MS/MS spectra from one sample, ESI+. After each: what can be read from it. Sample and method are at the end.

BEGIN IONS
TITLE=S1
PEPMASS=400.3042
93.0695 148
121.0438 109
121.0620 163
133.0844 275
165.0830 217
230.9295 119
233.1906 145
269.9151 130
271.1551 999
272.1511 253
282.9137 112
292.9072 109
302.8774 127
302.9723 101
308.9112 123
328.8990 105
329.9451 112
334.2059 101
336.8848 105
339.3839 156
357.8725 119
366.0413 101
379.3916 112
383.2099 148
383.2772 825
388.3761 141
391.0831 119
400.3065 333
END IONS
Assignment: Neutral losses: NH3 to 383.2772. Ion formula C22H42NO5+; adduct and structure open. A better scan would help confirm this. It comes off at 7.5 min.

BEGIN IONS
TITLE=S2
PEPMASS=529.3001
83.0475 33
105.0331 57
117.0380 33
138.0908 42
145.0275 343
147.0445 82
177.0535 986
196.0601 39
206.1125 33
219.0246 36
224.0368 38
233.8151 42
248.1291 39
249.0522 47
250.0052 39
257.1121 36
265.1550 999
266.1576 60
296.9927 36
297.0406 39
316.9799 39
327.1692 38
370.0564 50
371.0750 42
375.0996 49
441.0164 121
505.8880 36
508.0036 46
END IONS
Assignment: Ion formula probably C28H41N4O6+. This ion alone may not settle the call. It comes off at 1.6 min.

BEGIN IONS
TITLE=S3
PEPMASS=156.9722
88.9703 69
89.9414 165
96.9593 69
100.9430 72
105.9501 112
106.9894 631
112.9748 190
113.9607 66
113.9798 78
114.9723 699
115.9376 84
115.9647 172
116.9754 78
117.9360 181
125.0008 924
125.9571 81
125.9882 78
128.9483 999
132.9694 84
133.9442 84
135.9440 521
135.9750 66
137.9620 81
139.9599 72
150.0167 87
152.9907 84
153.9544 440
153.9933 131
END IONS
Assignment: Likely inorganic or metal-containing ion. A better scan would help confirm this. It comes off at 14.9 min.

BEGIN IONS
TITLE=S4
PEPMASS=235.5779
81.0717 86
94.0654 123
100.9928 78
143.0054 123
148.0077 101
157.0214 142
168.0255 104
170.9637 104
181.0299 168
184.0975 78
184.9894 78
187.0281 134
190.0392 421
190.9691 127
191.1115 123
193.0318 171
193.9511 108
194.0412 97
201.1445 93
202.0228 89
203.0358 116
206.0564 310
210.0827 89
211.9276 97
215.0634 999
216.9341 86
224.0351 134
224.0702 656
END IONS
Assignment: Formula: undetermined. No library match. It comes off at 6.7 min.

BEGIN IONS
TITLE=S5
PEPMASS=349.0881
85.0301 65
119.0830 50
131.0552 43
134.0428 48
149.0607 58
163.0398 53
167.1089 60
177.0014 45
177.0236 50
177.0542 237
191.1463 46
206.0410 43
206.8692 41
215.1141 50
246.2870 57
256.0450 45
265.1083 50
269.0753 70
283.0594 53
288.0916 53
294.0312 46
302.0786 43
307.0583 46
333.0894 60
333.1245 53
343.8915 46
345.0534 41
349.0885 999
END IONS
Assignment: Ion formula probably C15H18NaO8+. This ion alone may not settle the call. It comes off at 1.6 min.

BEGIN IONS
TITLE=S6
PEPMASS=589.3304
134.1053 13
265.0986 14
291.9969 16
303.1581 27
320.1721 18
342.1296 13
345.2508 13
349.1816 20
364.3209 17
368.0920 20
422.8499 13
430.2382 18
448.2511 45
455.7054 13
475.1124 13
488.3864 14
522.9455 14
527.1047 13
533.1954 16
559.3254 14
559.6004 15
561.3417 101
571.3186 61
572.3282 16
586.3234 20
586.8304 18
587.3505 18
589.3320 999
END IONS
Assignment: Neutral losses: H2O to 571.3186. Likely formula C27H46N6O7 ([M+Na]+, ion C27H46N6NaO7+). This ion alone may not settle the call. It comes off at 3.7 min.

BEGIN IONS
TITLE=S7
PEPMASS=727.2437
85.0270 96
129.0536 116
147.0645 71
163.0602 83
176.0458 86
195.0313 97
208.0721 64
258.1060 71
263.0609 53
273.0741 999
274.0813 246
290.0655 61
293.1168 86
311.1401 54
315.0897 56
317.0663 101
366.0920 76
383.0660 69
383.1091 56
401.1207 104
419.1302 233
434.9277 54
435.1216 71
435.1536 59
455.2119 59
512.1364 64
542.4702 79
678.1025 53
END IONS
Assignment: [M+H]+ of C33H42O18; a weak lead is Naringin 6''-rhamnoside, CC1OC(OCC2OC(Oc3cc(O)c4c(c3)OC(c3ccc(O)cc3)CC4=O)C(OC3OC(C)C(O)C(O)C3O)C(O)C2O)C(O)C(O)C1O or something close to it. It comes off at 2.5 min.
Chance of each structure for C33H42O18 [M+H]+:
  19% Naringin 6''-rhamnoside, CC1OC(OCC2OC(Oc3cc(O)c4c(c3)OC(c3ccc(O)cc3)CC4=O)C(OC3OC(C)C(O)C(O)C3O)C(O)C2O)C(O)C(O)C1O
  81% not listed

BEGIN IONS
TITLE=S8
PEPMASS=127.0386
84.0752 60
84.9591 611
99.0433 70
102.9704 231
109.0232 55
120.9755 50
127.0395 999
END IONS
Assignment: Neutral losses: CO to 99.0433. Ion formula probably C6H7O3+. It comes off at 0.4 min.

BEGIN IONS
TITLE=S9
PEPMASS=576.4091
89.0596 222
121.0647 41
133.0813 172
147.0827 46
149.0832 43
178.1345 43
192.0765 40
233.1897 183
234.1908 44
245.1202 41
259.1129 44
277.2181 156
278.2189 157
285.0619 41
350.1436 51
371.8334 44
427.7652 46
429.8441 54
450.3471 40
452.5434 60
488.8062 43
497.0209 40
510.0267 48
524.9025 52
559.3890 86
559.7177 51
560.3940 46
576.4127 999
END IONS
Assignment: Ion formula C30H58NO9+; adduct and structure open. A better scan would help confirm this. It comes off at 7.5 min.

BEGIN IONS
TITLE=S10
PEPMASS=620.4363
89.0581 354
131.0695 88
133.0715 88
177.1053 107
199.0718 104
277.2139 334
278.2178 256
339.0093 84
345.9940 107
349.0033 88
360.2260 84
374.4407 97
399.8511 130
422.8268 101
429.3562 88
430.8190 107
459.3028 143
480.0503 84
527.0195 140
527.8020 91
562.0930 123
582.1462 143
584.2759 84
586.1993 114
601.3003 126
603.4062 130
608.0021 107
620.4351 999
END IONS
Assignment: Neutral losses: NH3 to 603.4062. Ion formula probably C32H62NO10+. It comes off at 7.5 min.

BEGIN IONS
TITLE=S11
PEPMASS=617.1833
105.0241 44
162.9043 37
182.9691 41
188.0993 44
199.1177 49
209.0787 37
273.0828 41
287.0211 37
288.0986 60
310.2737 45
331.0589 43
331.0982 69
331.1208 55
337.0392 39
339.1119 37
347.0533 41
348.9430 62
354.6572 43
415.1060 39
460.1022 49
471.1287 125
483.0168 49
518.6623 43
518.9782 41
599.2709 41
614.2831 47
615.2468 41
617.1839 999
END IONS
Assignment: Neutral losses: C6H10O4 to 471.1287. Ion formula probably C28H34NaO14+. It comes off at 3.6 min.

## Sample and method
Organism or sample type: Citrus sinensis
MS platform: maXis 4G
Preparation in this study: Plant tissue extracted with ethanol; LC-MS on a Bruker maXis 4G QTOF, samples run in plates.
Strain: Ruby Red
Hlb disease rating: 4
Material: Leaf
Genotype: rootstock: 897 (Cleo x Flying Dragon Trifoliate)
Health: Sick
Study: UCR citrus Valencia Citron 2D leaf mapping
